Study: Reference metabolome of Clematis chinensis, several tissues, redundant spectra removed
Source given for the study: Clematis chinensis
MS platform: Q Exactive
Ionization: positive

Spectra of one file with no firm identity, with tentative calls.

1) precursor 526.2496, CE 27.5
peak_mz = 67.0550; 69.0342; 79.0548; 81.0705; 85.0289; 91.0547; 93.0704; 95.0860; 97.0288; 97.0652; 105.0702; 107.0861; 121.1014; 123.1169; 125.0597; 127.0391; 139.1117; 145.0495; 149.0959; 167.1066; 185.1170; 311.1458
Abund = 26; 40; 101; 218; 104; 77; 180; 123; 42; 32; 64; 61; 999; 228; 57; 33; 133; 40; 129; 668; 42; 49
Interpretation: [M+NH4]+ of C22H36O13; a weak lead is CC(=CCOC1OC(CO)C(O)C(O)C1O)CCC=C(C)C(=O)OC1OC(CO)C(O)C(O)C1O or something close to it. Estimated probability 0.51.
Peaks: 185.1170 C10H17O3+ | 167.1066 C10H15O2+ | 149.0959 C10H13O+ | 145.0495 C6H9O4+ | 139.1117 C9H15O+ | 125.0597 C7H9O2+ | 123.1169 C9H15+ | 121.1014 C9H13+ | 107.0861 C8H11+ | 105.0702 C8H9+ | 97.0288 C5H5O2+ | 95.0860 C7H11+ | 93.0704 C7H9+ | 91.0547 C7H7+ | 85.0289 C4H5O2+ | 81.0705 C6H9+ | 79.0548 C6H7+ | 69.0342 C4H5O+
Structure candidates for C22H36O13 [M+NH4]+, most likely first: CC(=CCOC1OC(CO)C(O)C(O)C1O)CCC=C(C)C(=O)OC1OC(CO)C(O)C(O)C1O (0.20) | 6-O-Oleuropeoylsucrose, CC(C)(O)C1CC=C(C(=O)OCC2OC(OC3(CO)OC(CO)C(O)C3O)C(O)C(O)C2O)CC1 (0.03) | none of these (0.77)

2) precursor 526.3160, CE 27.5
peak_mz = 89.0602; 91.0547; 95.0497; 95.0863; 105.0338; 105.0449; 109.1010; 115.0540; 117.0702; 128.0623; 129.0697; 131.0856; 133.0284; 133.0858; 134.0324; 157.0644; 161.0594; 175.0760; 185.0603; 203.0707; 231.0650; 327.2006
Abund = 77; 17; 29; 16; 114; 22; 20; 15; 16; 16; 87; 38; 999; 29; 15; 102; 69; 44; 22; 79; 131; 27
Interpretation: C31H44NO6+; most likely C31H40O6 as [M+NH4]+. No structure assigned. Estimated probability 0.81.
Peaks: 231.0650 C13H11O4+ | 203.0707 C12H11O3+ | 175.0760 C11H11O2+ | 161.0594 C10H9O2+ | 157.0644 C11H9O+ | 133.0284 C8H5O2+ | 129.0697 C10H9+ | 105.0338 C7H5O+

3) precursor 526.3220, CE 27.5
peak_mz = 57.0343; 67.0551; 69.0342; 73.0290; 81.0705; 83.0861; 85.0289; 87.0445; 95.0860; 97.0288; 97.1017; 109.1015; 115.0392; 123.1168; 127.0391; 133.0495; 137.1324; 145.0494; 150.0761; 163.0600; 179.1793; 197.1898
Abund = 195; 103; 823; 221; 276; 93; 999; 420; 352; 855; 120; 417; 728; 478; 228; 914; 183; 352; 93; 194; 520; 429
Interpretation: [M+NH4]+ of C24H44O11; a weak lead is CC(O)CCC1C(C)CC(OC2OC(COC3OCC(O)(CO)C3O)C(O)C(O)C2O)CC1(C)C or something close to it. Estimated probability 0.51.
Peaks: 197.1898 C13H25O+ | 179.1793 C13H23+ | 163.0600 C6H11O5+ | 150.0761 C5H12NO4+ | 145.0494 C6H9O4+ | 137.1324 C10H17+ | 133.0495 C5H9O4+ | 127.0391 C6H7O3+ | 123.1168 C9H15+ | 115.0392 C5H7O3+ | 109.1015 C8H13+ | 97.1017 C7H13+ | 97.0288 C5H5O2+ | 95.0860 C7H11+ | 87.0445 C4H7O2+ | 85.0289 C4H5O2+ | 83.0861 C6H11+ | 81.0705 C6H9+ | 73.0290 C3H5O2+ | 69.0342 C4H5O+ | 67.0551 C5H7+ | 57.0343 C3H5O+

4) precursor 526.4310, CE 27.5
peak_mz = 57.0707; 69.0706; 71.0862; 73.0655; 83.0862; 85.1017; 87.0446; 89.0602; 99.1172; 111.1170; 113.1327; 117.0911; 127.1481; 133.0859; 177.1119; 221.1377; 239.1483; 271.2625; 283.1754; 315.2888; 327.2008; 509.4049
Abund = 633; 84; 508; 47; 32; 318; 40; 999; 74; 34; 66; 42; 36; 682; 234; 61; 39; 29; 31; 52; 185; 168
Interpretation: [M+NH4]+ of C27H56O8; a weak lead is CCCCCCCCCCCCCOCCOCCOCCOCCOCCOCCOCCO or something close to it. Estimated probability 0.68.
Peaks: 509.4049 C27H57O8+ loss of NH3 | 327.2008 C14H31O8+ | 117.0911 C6H13O2+ | 113.1327 C8H17+ | 99.1172 C7H15+ | 87.0446 C4H7O2+ | 85.1017 C6H13+ | 73.0655 C4H9O+ | 71.0862 C5H11+ | 69.0706 C5H9+ | 57.0707 C4H9+
Structure candidates for C27H56O8 [M+NH4]+, most likely first: CCCCCCCCCCCCCOCCOCCOCCOCCOCCOCCOCCO (0.68) | CC(C)CCCCCCCCCCOCCOCCOCCOCCOCCOCCOCCO (0.04) | none of these (0.28)

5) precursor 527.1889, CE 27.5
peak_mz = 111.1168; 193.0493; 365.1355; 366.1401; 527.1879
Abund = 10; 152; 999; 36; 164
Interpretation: Best ion formula, uncertain: C26H32NaO10+. Estimated probability 0.60.
Peaks: 527.1879 precursor | 365.1355 C20H22NaO5+ | 193.0493 C10H9O4+

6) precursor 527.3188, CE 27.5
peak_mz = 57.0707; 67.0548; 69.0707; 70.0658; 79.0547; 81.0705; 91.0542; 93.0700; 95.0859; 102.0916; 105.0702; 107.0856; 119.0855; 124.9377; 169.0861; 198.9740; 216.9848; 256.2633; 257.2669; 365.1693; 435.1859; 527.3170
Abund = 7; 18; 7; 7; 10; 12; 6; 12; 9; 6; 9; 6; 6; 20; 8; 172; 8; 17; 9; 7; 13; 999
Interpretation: Low-mass fragments fit 105.0702 C8H9+, 95.0859 C7H11+, 93.0700 C7H9+, 81.0705 C6H9+, 79.0547 C6H7+, 67.0548 C5H7+.

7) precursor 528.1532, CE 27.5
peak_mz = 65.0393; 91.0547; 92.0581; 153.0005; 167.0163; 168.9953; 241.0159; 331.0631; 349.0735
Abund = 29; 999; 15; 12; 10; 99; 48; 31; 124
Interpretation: Formula candidates: C23H30NO11S+ 0.24. Low-mass fragments fit 91.0547 C7H7+. Commonly read as 91.0547 (benzyl or tropylium), though other structures fit.

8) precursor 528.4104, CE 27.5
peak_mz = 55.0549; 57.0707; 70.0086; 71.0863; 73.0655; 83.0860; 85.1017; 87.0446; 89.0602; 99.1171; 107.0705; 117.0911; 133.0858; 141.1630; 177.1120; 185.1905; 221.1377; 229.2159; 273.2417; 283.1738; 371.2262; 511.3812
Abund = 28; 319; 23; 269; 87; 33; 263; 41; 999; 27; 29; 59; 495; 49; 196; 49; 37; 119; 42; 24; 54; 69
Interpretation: Likely CCCCCCCCCCOCCOCCOCCOCCOCCOCCOCCOCCO or a close isomer (C26H54O9, [M+NH4]+). Estimated probability 0.71.
Peaks: 273.2417 C16H33O3+ | 229.2159 C14H29O2+ | 185.1905 C12H25O+ | 177.1120 C8H17O4+ | 141.1630 C10H21+ | 133.0858 C6H13O3+ | 117.0911 C6H13O2+ | 89.0602 C4H9O2+ | 87.0446 C4H7O2+ | 85.1017 C6H13+ | 73.0655 C4H9O+ | 71.0863 C5H11+ | 57.0707 C4H9+
Structure candidates for C26H54O9 [M+NH4]+, most likely first: CCCCCCCCCCOCCOCCOCCOCCOCCOCCOCCOCCO (0.71) | none of these (0.29)
